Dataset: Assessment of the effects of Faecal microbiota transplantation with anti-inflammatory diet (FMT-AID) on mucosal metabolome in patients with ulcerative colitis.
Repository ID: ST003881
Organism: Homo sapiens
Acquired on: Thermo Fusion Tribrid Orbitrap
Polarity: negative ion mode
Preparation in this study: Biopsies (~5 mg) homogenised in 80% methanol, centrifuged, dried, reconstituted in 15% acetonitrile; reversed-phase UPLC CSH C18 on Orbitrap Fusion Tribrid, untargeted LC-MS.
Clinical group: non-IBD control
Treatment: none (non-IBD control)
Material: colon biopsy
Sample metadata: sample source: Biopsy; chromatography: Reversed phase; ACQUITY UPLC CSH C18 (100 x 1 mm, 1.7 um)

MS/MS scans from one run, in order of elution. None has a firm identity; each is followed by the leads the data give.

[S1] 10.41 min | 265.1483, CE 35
78.958,14.9%;
79.957,2.5%;
96.959,99.9% "HO4S- loss of C12H24";
112.985,2.5%;
222.076,2.6%;
265.146,100.0% "precursor"
ID: Ion C12H25O4S-, likely [M-H]- of C12H26O4S; structure open. A better scan would help confirm this.
Possible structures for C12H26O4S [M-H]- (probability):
  Dodecyl sulfate, CCCCCCCCCCCCOS(=O)(=O)O, p=22%
  dodecan-5-yl hydrogen sulfate, CCCCCCCC(CCCC)OS(=O)(=O)O, p=5%
  dodecan-6-yl hydrogen sulfate, CCCCCCC(CCCCC)OS(=O)(=O)O, p=5%
  7-methylundecyl hydrogen sulfate, CCCCC(C)CCCCCCOS(=O)(=O)O, p=4%
  2-methylundecyl hydrogen sulfate, CCCCCCCCCC(C)COS(=O)(=O)O, p=3%
  something else, p=61%

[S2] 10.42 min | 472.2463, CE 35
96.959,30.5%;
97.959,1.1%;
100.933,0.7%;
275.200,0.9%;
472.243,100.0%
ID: Ion C24H39O7S-, likely [M-H]- of C24H40O7S; structure open. What was isolated is the M+1 isotope of that ion.

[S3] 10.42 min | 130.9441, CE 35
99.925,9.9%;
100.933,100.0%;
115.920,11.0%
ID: Likely inorganic or metal-containing ion.

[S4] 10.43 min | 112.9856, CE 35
63.912,3.1%;
68.995,100.0% "CF3- loss of CO2";
84.990,6.9% "CF3O- loss of CO";
112.985,9.7% "precursor"
ID: [M-H]- of C2HF3O2; best candidate, uncertain: Trifluoroacetic acid, O=C(O)C(F)(F)F. Likely class: Carboxylic acids and derivatives.
Possible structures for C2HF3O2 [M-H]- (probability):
  Trifluoroacetic acid, O=C(O)C(F)(F)F, p=60%
  2,2-difluoro-2-hydroxyacetyl fluoride, O=C(F)C(O)(F)F, p=13%
  something else, p=27%

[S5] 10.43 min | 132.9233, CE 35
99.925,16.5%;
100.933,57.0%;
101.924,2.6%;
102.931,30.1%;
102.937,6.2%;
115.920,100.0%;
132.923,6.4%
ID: Likely inorganic or metal-containing ion.

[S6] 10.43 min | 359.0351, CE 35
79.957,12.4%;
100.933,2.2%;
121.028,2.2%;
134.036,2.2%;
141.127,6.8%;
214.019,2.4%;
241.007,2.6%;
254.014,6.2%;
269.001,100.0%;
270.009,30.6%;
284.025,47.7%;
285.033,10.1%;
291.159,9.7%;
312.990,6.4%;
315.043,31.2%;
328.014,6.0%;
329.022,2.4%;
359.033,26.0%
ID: Neutral losses: CO2 to 315.043, C2H2O3 to 285.033. Tentative formulas, best first: C16H11N2O6S- (88% of fragment height). If right, neutral C16H12N2O6S, [M-H]-. Assuming C16H11N2O6S-: main product ions: 315.043 C15H11N2O4S-, 285.033 C14H9N2O3S-. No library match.

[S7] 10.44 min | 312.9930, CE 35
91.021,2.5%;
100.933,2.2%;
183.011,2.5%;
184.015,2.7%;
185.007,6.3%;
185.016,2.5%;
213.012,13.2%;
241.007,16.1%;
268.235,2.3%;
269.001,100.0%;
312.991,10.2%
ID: Ion C14H5N2O5S-, likely [M-H]- of C14H6N2O5S; structure open.

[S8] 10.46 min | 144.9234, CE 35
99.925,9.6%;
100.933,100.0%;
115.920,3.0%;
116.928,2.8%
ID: Likely inorganic or metal-containing ion.

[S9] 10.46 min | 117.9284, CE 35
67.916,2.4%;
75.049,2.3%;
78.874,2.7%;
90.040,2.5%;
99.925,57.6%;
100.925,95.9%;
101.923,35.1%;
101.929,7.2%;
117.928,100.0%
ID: Likely inorganic or metal-containing ion. A better scan would help confirm this.

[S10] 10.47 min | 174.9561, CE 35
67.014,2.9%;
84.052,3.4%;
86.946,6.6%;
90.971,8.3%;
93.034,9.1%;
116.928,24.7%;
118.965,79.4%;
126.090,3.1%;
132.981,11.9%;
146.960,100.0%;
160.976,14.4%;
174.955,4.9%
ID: Likely calcium adduct ion: CaC3H3O6-.

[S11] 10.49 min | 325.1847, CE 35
170.003,1.3%;
183.011,33.4% "C8H7O3S- loss of C10H22";
184.019,4.0% "C8H8O3S-•";
197.027,1.7% "C9H9O3S- loss of C9H20";
325.183,100.0% "precursor"
ID: Tentatively 4-dodecan-6-ylbenzenesulfonic acid, CCCCCCC(CCCCC)c1ccc(S(=O)(=O)O)cc1 or a related isomer (C18H30O3S, [M-H]-). Likely class: Benzene and substituted derivatives.
Possible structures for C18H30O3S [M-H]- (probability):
  4-dodecan-3-ylbenzenesulfonic acid, CCCCCCCCCC(CC)c1ccc(S(=O)(=O)O)cc1, p=30%
  4-dodecan-2-ylbenzenesulfonic acid, CCCCCCCCCCC(C)c1ccc(S(=O)(=O)O)cc1, p=9%
  4-dodecan-6-ylbenzenesulfonic acid, CCCCCCC(CCCCC)c1ccc(S(=O)(=O)O)cc1, p=3%
  4-(4,6,8-trimethylnonan-3-yl)benzenesulfonic acid, CCC(c1ccc(S(=O)(=O)O)cc1)C(C)CC(C)CC(C)C, p=3%
  something else, p=55%

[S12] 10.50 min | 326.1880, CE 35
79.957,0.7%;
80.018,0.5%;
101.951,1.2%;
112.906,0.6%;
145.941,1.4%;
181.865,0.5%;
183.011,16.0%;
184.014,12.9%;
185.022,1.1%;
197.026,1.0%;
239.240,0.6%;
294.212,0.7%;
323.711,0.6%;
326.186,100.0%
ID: Tentatively 4-dodecan-6-ylbenzenesulfonic acid, CCCCCCC(CCCCC)c1ccc(S(=O)(=O)O)cc1 or a related isomer (C18H30O3S, [M-H]-). Likely class: Benzene and substituted derivatives. What was isolated is the M+1 isotope of that ion.

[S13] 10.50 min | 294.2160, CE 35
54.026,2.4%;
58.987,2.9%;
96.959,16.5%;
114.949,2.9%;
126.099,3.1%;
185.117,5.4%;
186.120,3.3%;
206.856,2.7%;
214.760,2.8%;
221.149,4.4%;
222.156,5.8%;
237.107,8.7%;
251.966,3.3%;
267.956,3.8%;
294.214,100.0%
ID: Composition C18H29O3-; not identified further. What was isolated is the M+1 isotope of that ion.

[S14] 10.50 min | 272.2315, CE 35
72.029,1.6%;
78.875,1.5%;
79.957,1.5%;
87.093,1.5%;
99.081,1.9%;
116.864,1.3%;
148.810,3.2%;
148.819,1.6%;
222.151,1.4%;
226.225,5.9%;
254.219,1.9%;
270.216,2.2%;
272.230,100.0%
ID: Composition C16H31O3-; not identified further. What was isolated is the M+1 isotope of that ion.

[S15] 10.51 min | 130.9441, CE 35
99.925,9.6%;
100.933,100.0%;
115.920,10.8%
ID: Likely inorganic or metal-containing ion.

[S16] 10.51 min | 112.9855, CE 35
50.909,2.8%;
54.019,3.2%;
68.995,100.0% "CF3- loss of CO2";
84.990,6.7% "CF3O- loss of CO";
112.985,10.9% "precursor"
ID: Ion C2F3O2-, likely [M-H]- of C2HF3O2; structure open. A better scan would help confirm this.
Possible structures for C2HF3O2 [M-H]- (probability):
  Trifluoroacetic acid, O=C(O)C(F)(F)F, p=42%
  2,2-difluoro-2-hydroxyacetyl fluoride, O=C(F)C(O)(F)F, p=15%
  difluoromethyl carbonofluoridate, O=C(F)OC(F)F, p=4%
  something else, p=39%
